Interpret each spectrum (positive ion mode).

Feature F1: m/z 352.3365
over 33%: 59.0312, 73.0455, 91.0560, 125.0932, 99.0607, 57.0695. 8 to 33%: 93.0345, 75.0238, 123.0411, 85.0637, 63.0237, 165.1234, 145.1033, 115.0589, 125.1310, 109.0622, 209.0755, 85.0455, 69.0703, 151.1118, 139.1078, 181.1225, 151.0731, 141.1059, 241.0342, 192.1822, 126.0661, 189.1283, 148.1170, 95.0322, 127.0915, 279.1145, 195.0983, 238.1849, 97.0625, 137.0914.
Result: Small ions: 125.1310 C9H17+, 69.0703 C5H9+, 57.0695 C4H9+. Retention time: 1754 s.

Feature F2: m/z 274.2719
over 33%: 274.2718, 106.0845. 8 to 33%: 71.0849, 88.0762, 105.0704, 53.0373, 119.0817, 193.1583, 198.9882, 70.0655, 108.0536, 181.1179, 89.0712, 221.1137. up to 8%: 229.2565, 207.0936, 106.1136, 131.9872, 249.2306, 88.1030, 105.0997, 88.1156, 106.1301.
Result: Composition C16H36NO2+; not identified further. Retention time: 1744 s.

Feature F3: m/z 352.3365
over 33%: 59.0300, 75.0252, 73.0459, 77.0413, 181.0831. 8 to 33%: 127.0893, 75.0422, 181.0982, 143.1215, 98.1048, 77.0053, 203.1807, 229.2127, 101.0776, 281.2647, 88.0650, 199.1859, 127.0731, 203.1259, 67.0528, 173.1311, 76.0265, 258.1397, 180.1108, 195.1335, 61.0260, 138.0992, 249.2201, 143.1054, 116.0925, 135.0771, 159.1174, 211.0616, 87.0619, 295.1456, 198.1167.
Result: Unknown. Retention time: 1741 s.

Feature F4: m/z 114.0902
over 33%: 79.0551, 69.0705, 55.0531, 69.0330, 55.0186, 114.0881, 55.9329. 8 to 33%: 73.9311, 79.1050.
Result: Mass differences fit C2H7N to 69.0330. Small ions: 55.0531 C4H7+. Retention time: 1759 s.

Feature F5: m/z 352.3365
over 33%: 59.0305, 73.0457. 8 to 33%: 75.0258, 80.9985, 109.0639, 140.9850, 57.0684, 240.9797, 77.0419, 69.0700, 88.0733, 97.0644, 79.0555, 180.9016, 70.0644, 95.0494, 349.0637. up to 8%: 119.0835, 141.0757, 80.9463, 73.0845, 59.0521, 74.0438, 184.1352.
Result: Small ions: 97.0644 C6H9O+, 95.0494 C6H7O+, 70.0644 C4H8N+, 69.0700 C5H9+, 57.0684 C4H9+. Retention time: 1747 s.

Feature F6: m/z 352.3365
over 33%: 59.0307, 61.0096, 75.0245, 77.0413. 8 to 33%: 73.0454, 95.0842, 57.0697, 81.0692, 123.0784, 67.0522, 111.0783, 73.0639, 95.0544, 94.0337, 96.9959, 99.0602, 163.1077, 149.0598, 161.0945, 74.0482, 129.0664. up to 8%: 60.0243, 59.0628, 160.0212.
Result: Small ions: 95.0842 C7H11+, 81.0692 C6H9+, 57.0697 C4H9+. Retention time: 1755 s.

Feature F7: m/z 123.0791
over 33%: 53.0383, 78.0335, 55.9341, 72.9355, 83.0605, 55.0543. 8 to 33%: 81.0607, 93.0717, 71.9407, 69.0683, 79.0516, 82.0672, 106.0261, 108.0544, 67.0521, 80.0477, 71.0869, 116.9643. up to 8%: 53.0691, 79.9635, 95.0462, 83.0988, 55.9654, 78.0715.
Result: Best ion formula, uncertain: C8H11O+. Some main peaks are unassigned, so the spectrum may be mixed. Retention time: 1758 s.

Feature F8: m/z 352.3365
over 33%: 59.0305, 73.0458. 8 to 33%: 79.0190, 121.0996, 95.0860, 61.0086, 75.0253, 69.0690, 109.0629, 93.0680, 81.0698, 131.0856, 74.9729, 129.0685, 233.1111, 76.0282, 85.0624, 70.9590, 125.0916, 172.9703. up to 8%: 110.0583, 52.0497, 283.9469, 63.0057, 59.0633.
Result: Small ions: 129.0685 C10H9+, 121.0996 C9H13+, 81.0698 C6H9+, 69.0690 C5H9+. Retention time: 1742 s.

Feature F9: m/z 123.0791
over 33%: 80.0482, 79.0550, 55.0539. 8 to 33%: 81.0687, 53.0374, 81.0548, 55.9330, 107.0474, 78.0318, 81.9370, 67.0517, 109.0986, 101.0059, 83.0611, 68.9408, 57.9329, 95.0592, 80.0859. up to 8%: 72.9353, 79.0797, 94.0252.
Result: Best ion formula, uncertain: C8H11O+. Some main peaks are unassigned, so the spectrum may be mixed. Retention time: 1747 s.

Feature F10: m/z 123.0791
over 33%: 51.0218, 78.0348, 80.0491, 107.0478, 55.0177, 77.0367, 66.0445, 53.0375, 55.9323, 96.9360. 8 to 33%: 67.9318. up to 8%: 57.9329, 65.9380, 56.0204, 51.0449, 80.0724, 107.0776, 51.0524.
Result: C8H11O+; most likely C8H10O as [M+H]+. No structure assigned. Some main peaks are unassigned, so the spectrum may be mixed. Retention time: 1758 s.

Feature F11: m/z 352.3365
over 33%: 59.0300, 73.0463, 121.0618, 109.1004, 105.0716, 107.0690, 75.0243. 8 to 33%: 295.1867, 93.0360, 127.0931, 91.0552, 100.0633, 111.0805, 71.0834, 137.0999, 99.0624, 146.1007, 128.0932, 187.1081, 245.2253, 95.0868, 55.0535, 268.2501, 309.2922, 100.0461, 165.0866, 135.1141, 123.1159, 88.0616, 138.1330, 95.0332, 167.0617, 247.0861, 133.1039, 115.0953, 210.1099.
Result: Small ions: 123.1159 C9H15+, 111.0805 C7H11O+, 109.1004 C8H13+, 107.0690 C4H11O3+, 55.0535 C4H7+. Retention time: 1746 s.

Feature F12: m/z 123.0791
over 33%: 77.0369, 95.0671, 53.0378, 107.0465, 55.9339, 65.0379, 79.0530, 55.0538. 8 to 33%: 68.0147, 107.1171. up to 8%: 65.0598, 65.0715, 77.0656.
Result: Composition C8H11O+; not identified further. This scan alone may not settle the call. Estimated probability 0.96. Retention time: 1748 s.
Fragment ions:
  79.0530 C6H7+ loss of C2H4O
  77.0369 C6H5+ loss of C2H6O
  65.0379 C5H5+ loss of C3H6O
  55.0538 C4H7+ loss of C4H4O
  53.0378 C4H5+ loss of C4H6O

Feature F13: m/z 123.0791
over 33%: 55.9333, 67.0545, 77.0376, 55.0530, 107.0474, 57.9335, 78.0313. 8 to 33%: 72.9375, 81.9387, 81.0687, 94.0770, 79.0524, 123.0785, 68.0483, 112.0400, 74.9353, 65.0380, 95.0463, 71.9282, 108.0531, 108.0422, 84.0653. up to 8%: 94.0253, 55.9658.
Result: C8H11O+; most likely C8H10O as [M+H]+. No structure assigned. Some main peaks are unassigned, so the spectrum may be mixed. Retention time: 1751 s.

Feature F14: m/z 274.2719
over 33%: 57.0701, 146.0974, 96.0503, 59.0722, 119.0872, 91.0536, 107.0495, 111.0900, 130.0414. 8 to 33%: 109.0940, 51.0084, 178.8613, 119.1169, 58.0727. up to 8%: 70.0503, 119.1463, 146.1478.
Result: Best ion formula, uncertain: C16H36NO2+. Retention time: 1745 s.

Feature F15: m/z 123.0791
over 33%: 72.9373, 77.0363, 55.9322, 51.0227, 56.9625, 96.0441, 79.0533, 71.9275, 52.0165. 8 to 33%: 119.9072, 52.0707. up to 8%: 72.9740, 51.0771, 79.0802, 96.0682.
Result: C8H11O+; most likely C8H10O as [M+H]+. No structure assigned. Some main peaks are unassigned, so the spectrum may be mixed. Retention time: 1740 s.

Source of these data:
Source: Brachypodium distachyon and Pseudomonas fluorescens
MS platform: 6520 Quadrupole Time-of-Flight LC/MS
Preparation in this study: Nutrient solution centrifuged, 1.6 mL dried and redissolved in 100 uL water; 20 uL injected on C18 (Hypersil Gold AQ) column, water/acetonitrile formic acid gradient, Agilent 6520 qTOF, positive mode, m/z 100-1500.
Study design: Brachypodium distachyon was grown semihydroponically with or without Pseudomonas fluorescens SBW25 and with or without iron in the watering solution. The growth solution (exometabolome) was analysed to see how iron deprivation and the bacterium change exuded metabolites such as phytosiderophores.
Strain: Bd21 and SBW25
Material: plant growth solution
Study: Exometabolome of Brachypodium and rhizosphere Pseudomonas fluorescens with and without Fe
